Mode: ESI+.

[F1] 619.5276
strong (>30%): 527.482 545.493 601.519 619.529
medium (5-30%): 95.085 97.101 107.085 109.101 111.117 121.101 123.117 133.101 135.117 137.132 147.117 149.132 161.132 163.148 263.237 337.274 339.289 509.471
Ion formula probably C39H71O5+. Elutes at 1353 s.
Fragment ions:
95.085 C7H11+
97.101 C7H13+
107.085 C8H11+
109.101 C8H13+
111.117 C8H15+
121.101 C9H13+
123.117 C9H15+
133.101 C10H13+
135.117 C10H15+
137.132 C10H17+
147.117 C11H15+
149.132 C11H17+
161.132 C12H17+
163.148 C12H19+
263.237 C18H31O+
337.274 C21H37O3+
339.289 C21H39O3+
509.471 C36H61O+ (loss of C3H10O4)
527.482 C36H63O2+ (loss of C3H8O3)
545.493 C36H65O3+ (loss of C3H6O2)
601.519 C39H69O4+ (loss of H2O)
619.529 precursor

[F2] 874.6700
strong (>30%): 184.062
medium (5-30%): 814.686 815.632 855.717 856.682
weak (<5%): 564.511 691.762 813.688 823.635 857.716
Ion formula probably C52H93NO7P+. This scan alone may not settle the call. Elutes at 1361 s.

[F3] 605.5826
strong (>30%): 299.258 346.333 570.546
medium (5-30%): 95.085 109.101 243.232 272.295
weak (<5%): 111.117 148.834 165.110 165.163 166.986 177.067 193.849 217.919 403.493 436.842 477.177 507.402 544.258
Reads as inorganic or metal-containing ion. This scan alone may not settle the call. Elutes at 1362 s.

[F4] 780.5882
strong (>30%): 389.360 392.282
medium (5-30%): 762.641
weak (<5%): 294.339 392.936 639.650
Ion formula probably C45H83NO7P+. Class: Glycerophospholipids. This scan alone may not settle the call. Elutes at 1368 s.
Fragment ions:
389.360 C23H49O4+

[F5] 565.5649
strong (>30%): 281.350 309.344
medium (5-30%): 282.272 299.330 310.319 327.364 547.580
Composition C36H73N2O2+; not identified further. This scan alone may not settle the call. Some main peaks are unassigned, so the spectrum may be mixed. Elutes at 1373 s.

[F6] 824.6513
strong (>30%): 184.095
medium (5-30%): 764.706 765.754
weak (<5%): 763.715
Ion formula probably C48H91NO7P+. This scan alone may not settle the call. Elutes at 1379 s.

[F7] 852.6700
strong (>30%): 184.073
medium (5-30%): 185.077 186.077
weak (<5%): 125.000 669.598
Probably PC O-42:5, C50H92NO7P, as [M+H]+. What was isolated is the M+2 isotope of that ion. Elutes at 1382 s.

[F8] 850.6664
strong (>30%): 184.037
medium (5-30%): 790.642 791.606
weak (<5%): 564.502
A weak lead: PC O-42:5, C50H92NO7P, [M+H]+. This scan alone may not settle the call. Elutes at 1384 s.
Fragment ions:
184.037 C4H11NO5P+

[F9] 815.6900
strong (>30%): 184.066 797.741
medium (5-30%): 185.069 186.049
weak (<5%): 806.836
Ion formula probably C47H94N2O6P+. What was isolated is the M+2 isotope of that ion. Elutes at 1399 s.

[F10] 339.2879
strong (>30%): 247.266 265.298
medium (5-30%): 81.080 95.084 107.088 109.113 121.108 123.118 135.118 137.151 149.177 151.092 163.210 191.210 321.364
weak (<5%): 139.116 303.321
Composition C21H39O3+; not identified further. This scan alone may not settle the call. Elutes at 1405 s.

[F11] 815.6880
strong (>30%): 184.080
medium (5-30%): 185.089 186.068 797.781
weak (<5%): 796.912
Ion formula probably C47H94N2O6P+. What was isolated is the M+2 isotope of that ion. Elutes at 1408 s.

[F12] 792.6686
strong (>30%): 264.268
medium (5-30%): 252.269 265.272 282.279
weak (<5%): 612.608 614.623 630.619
Probably HexCer 42:2;O2, C48H91NO8, as [M+H-H2O]+. Elutes at 1410 s.
Fragment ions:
252.269 C17H34N+
264.268 C18H34N+
282.279 C18H36NO+
614.623 C42H80NO+ (loss of C6H10O6)

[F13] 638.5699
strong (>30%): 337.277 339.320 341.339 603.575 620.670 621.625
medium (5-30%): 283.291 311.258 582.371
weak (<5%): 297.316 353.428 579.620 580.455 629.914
Ion formula probably C39H76NO5+. Elutes at 1416 s.

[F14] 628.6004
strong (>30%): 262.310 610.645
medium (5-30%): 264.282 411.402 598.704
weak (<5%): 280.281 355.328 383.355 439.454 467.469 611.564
Composition C42H78NO2+; not identified further. This scan alone may not settle the call. Some main peaks are unassigned, so the spectrum may be mixed. Elutes at 1422 s.

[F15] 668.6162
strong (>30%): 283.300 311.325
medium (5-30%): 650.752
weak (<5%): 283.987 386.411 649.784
Ion formula probably C41H82NO5+. Elutes at 1433 s.

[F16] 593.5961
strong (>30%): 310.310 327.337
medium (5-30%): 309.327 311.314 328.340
[M+H]+ of C38H76N2O2; probably CCCCCCCCCCCCCCCCCC(=O)NCCNC(=O)CCCCCCCCCCCCCCCCC or a near isomer. Class: Fatty Acyls. Elutes at 1436 s.
Candidates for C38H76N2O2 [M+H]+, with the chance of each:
CCCCCCCCCCCCCCCCCC(=O)NCCNC(=O)CCCCCCCCCCCCCCCCC 0.75
something else 0.25
Fragment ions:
309.327 C20H41N2+
310.310 C20H40NO+
327.337 C20H43N2O+

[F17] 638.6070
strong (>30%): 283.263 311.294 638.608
Ion formula probably C40H80NO4+. Elutes at 1437 s.
Fragment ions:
283.263 C18H35O2+
311.294 C20H39O2+
638.608 precursor

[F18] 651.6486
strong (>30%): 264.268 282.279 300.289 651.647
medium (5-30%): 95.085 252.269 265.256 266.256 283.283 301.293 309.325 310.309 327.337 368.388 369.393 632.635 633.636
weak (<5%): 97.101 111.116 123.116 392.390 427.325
Reads as inorganic or metal-containing ion. This scan alone may not settle the call. Elutes at 1440 s.

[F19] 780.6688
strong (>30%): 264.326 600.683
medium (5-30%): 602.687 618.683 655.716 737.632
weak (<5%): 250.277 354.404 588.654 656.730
Composition C47H90NO7+; not identified further. This scan alone may not settle the call. Elutes at 1444 s.

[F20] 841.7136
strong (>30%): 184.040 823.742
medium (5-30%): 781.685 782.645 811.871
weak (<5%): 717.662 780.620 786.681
Ion formula probably C49H98N2O6P+. This scan alone may not settle the call. Elutes at 1451 s.

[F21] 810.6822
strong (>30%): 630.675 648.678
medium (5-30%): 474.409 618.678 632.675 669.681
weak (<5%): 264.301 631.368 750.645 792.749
Ion formula probably C48H92NO8+. This scan alone may not settle the call. Elutes at 1453 s.

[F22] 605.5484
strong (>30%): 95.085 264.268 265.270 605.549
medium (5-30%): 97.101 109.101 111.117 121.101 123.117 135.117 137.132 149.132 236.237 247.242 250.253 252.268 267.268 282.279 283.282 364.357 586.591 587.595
Ion formula probably C39H73O4+. This scan alone may not settle the call. Elutes at 1465 s.

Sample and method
Acquired on: LTQ Velos ETD
Method: LC-MS/MS lipidomics, positive mode
Run type: pooled QC
Dataset: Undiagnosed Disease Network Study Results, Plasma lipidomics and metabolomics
